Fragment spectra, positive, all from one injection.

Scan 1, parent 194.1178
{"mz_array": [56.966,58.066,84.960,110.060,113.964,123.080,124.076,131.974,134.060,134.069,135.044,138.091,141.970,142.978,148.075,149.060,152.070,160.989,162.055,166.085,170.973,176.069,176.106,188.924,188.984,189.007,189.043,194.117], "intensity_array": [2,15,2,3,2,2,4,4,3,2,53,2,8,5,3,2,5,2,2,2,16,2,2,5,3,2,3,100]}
Ion formula probably C11H16NO2+. This spectrum alone may not be enough to confirm it. Estimated probability 0.72. RT 0.1 min.
Assigned peaks: 58.066: C3H8N+; 110.060: C6H8NO+; 124.076: C7H10NO+; 134.060: C8H8NO+; 135.044: C8H7O2+; 194.117: C11H16NO2+ precursor

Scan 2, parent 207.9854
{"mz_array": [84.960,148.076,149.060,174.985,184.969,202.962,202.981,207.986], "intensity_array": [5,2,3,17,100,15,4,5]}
Likely inorganic or metal-containing ion. Estimated probability 0.80. RT 0.3 min.

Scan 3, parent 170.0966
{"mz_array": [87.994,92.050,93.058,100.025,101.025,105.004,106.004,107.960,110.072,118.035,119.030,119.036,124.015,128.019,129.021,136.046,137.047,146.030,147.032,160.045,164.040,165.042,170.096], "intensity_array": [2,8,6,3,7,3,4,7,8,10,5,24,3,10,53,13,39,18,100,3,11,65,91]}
By mass alone: 92.050 C6H6N+. No formula scored well. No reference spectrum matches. RT 0.6 min.

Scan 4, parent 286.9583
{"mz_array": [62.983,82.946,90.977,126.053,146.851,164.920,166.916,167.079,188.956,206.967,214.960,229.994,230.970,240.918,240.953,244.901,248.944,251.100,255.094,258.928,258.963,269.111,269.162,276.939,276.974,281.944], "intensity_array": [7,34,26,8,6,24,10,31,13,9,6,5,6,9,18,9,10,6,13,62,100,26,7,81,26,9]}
Likely inorganic or metal-containing ion. Estimated probability 0.80. RT 0.6 min.

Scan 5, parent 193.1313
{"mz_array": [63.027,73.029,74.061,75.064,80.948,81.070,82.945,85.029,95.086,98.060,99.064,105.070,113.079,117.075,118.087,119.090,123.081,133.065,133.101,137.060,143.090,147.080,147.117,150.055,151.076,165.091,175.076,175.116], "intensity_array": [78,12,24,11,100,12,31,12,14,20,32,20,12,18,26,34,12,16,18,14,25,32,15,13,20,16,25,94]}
By mass alone: 118.087 C5H12NO2+, 98.060 C5H8NO+, 95.086 C7H11+, 81.070 C6H9+, 74.061 C3H8NO+. No formula scored well. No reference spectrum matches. RT 0.6 min.

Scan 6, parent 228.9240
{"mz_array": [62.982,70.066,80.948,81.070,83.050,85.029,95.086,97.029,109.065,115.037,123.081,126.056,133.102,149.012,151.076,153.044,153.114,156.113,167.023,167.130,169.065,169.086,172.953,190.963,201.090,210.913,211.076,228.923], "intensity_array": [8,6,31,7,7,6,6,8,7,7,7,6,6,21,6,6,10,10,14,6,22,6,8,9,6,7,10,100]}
Neutral losses: H2O to 210.913. No formula scored well. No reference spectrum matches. RT 0.7 min.

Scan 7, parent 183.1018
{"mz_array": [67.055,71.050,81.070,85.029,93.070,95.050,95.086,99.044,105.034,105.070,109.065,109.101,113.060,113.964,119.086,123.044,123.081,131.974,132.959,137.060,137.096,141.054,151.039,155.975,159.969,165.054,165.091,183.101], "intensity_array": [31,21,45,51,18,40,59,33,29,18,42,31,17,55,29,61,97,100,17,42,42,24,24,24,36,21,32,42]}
Ion C10H15O3+, likely [M+H]+ of C10H14O3; structure open. Estimated probability 0.76. RT 0.7 min.
Assigned peaks: 67.055: C5H7+; 71.050: C4H7O+; 81.070: C6H9+; 85.029: C4H5O2+; 93.070: C7H9+; 95.050: C6H7O+; 95.086: C7H11+; 99.044: C5H7O2+; 105.034: C7H5O+; 105.070: C8H9+; 109.065: C7H9O+; 109.101: C8H13+; 113.060: C6H9O2+; 119.086: C9H11+; 123.044: C7H7O2+; 123.081: C8H11O+; 137.060: C8H9O2+; 137.096: C9H13O+; 141.054: C7H9O3+; 165.091: C10H13O2+; 183.101: C10H15O3+ precursor

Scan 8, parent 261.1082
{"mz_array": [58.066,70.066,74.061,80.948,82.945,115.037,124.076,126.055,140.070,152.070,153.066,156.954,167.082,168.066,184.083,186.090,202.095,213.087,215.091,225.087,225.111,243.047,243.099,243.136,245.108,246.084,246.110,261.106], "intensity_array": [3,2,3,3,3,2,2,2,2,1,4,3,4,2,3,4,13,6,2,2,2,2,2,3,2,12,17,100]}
Neutral losses: 2 H2O to 225.087. By mass alone: 168.066 C8H10NO3+, 167.082 C8H11N2O2+, 153.066 C7H9N2O2+, 126.055 C6H8NO2+, 124.076 C7H10NO+, 74.061 C3H8NO+, 70.066 C4H8N+. No formula scored well. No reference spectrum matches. RT 0.7 min.

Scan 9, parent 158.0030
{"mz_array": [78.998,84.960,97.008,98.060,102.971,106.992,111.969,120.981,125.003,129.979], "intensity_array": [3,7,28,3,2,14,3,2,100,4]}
Probably not a sample metabolite as such: calcium adduct ion, CaC6H4N3+. Estimated probability 0.67. RT 0.8 min.

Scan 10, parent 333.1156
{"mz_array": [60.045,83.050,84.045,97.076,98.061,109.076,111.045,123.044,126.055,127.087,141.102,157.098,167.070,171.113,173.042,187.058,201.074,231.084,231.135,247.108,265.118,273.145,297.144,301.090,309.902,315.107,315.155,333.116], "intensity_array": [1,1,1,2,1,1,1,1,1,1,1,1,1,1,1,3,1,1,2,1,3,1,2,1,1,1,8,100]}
Ion formula probably C12H22NaO9+. RT 1.0 min.

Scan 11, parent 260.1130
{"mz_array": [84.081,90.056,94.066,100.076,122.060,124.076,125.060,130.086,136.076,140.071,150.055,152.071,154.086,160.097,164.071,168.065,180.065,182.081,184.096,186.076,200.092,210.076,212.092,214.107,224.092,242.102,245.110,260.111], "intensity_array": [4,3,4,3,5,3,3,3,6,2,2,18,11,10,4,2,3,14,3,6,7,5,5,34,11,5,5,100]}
Neutral losses: 2 H2O to 224.092, CH2O2 to 214.107, C2H4O2 to 200.092, C6H8O6 to 84.081. By mass alone: 160.097 C7H14NO3+, 154.086 C8H12NO2+, 152.071 C8H10NO2+, 140.071 C7H10NO2+, 136.076 C8H10NO+, 130.086 C6H12NO2+, 125.060 C7H9O2+, 124.076 C7H10NO+, 122.060 C7H8NO+, 100.076 C5H10NO+, 94.066 C6H8N+, 90.056 C3H8NO2+, 84.081 C5H10N+. Often a marker: 136.076 (tyrosine immonium); isomers are possible. No formula scored well. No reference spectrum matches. RT 1.0 min.

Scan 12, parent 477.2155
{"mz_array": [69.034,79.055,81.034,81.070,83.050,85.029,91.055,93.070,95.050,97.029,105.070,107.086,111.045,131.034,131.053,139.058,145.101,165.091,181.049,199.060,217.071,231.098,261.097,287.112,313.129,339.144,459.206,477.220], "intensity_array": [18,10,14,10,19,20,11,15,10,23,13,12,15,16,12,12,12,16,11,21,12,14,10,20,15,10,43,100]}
Neutral losses: H2O to 459.206. By mass alone: 131.034 C5H7O4+, 111.045 C6H7O2+, 107.086 C8H11+, 105.070 C8H9+, 97.029 C5H5O2+, 95.050 C6H7O+, 93.070 C7H9+, 91.055 C7H7+, 85.029 C4H5O2+, 83.050 C5H7O+, 81.070 C6H9+, 81.034 C5H5O+, 79.055 C6H7+. Often a marker: 91.055 (benzyl or tropylium); isomers are possible. No formula scored well. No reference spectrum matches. RT 1.1 min.

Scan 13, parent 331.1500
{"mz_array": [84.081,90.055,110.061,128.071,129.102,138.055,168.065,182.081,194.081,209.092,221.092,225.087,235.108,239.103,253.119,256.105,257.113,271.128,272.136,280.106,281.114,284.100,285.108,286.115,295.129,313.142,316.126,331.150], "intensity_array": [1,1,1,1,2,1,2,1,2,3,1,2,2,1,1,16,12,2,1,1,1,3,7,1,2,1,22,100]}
Ion C14H23N2O7+, likely [M+H]+ of C14H22N2O7; structure open. Likely class: Carboxylic acids and derivatives. Estimated probability 0.98. RT 1.2 min.
Assigned peaks: 84.081: C5H10N+; 90.055: C3H8NO2+; 110.061: C6H8NO+; 128.071: C6H10NO2+; 129.102: C6H13N2O+; 138.055: C7H8NO2+; 168.065: C8H10NO3+; 182.081: C9H12NO3+; 194.081: C10H12NO3+; 209.092: C10H13N2O3+; 221.092: C11H13N2O3+; 235.108: C12H15N2O3+; 239.103: C11H15N2O4+; 253.119: C12H17N2O4+; 256.105: C11H16N2O5+•; 257.113: C11H17N2O5+; 281.114: C13H17N2O5+; 284.100: C12H16N2O6+•; 285.108: C12H17N2O6+; 295.129: C14H19N2O5+; 331.150: C14H23N2O7+ precursor

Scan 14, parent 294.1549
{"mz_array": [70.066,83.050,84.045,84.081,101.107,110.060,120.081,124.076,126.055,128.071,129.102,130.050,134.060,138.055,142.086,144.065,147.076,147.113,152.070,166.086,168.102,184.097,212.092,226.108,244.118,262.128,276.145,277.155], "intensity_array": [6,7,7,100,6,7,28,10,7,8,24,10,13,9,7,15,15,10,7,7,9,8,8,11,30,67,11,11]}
Ion C12H24NO7+, likely [M+H]+ of C12H23NO7; structure open. Estimated probability 0.88. RT 1.3 min.
Assigned peaks: 70.066: C4H8N+; 83.050: C5H7O+; 84.045: C4H6NO+; 84.081: C5H10N+; 110.060: C6H8NO+; 120.081: C8H10N+; 124.076: C7H10NO+; 126.055: C6H8NO2+; 128.071: C6H10NO2+; 130.050: C5H8NO3+; 134.060: C8H8NO+; 138.055: C7H8NO2+; 142.086: C7H12NO2+; 144.065: C6H10NO3+; 152.070: C8H10NO2+; 166.086: C9H12NO2+; 168.102: C9H14NO2+; 184.097: C9H14NO3+; 212.092: C10H14NO4+; 226.108: C11H16NO4+; 244.118: C11H18NO5+; 262.128: C11H20NO6+; 276.145: C12H22NO6+
Candidates for C12H23NO7 [M+H]+, with the chance of each: COC1OC(C)C(NC(=O)C(O)CCO)C(O)C1OC, p=0.10; not listed, p=0.90

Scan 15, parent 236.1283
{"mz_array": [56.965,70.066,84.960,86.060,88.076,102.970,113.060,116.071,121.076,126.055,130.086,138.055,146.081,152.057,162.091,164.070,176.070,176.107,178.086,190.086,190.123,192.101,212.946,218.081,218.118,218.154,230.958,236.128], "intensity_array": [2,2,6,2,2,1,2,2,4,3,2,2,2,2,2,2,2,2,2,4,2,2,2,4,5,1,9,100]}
Ion formula probably C13H18NO3+. RT 1.7 min.

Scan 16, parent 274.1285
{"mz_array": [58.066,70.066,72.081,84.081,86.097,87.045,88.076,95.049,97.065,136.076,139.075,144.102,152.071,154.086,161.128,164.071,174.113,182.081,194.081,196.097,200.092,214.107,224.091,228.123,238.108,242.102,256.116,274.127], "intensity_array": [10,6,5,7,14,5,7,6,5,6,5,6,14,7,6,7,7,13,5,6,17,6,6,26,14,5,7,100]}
Neutral losses: CH4O to 242.102, 2 H2O to 238.108, CH2O2 to 228.123, C2H4O2 to 214.107. By mass alone: 174.113 C8H16NO3+, 136.076 C8H10NO+, 97.065 C6H9O+, 95.049 C6H7O+, 88.076 C4H10NO+, 87.045 C4H7O2+, 86.097 C5H12N+, 84.081 C5H10N+, 72.081 C4H10N+, 70.066 C4H8N+. Often a marker: 136.076 (tyrosine immonium), 86.097 (leucine or isoleucine immonium), 84.081 (lysine or pipecolate immonium); isomers are possible. No formula scored well. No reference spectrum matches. RT 1.7 min.

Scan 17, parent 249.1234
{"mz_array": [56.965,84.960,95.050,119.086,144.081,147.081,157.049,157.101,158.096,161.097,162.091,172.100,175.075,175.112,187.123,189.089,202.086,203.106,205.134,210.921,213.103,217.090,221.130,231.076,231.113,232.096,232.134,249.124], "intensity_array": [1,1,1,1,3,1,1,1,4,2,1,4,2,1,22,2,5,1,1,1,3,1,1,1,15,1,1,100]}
Ion C13H17N2O3+, likely [M+H]+ of C13H16N2O3; structure open. Estimated probability 0.88. RT 1.9 min.
Assigned peaks: 95.050: C6H7O+; 119.086: C9H11+; 144.081: C10H10N+; 147.081: C10H11O+; 157.101: C12H13+; 158.096: C11H12N+; 161.097: C11H13O+; 172.100: C11H12N2+•; 175.075: C11H11O2+; 175.112: C12H15O+; 187.123: C12H15N2+; 202.086: C12H12NO2+; 205.134: C12H17N2O+; 213.103: C13H13N2O+; 221.130: C12H17N2O2+; 231.113: C13H15N2O2+; 249.124: C13H17N2O3+ precursor

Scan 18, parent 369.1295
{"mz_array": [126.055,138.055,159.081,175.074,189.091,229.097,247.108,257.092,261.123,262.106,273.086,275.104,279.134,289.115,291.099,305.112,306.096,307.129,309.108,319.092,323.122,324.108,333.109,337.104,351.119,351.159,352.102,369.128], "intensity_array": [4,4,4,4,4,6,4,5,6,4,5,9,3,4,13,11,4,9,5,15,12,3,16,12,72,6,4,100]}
Ion C16H21N2O8+, likely [M+H]+ of C16H20N2O8; structure open. Estimated probability 0.83. RT 2.0 min.
Assigned peaks: 126.055: C6H8NO2+; 138.055: C7H8NO2+; 159.081: C11H11O+; 189.091: C12H13O2+; 247.108: C13H15N2O3+; 257.092: C14H13N2O3+; 275.104: C14H15N2O4+; 279.134: C14H19N2O4+; 291.099: C14H15N2O5+; 307.129: C15H19N2O5+; 319.092: C15H15N2O6+; 324.108: C15H18NO7+; 333.109: C16H17N2O6+; 337.104: C15H17N2O7+; 351.119: C16H19N2O7+; 369.128: C16H21N2O8+ precursor

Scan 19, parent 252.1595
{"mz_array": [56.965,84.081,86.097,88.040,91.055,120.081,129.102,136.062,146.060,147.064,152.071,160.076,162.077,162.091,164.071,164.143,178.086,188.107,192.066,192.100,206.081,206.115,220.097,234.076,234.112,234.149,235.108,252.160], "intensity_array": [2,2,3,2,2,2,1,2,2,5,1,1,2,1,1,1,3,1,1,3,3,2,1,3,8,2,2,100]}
Ion C14H22NO3+, likely [M+H]+ of C14H21NO3; structure open. RT 2.1 min.

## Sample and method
Source given for the study: dissolved organic matter
MS platform: Q Exactive Plus
Preparation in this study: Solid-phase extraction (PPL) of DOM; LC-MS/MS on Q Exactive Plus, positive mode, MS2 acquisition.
Study design: An interlaboratory study of dissolved organic matter (DOM) analysed by LC-MS/MS. Sample types appear to include a DOM extract (A), dilutions or mixtures with M (A5M, A15M, A45M), M alone, and a solid-phase extraction blank. Triplicate injections per sample.
Sample: material: dissolved organic matter, PPL extract
Project: NIOZ data for DOM interlaboratory study
Tags: NIOZ DOM interlaboratory study data
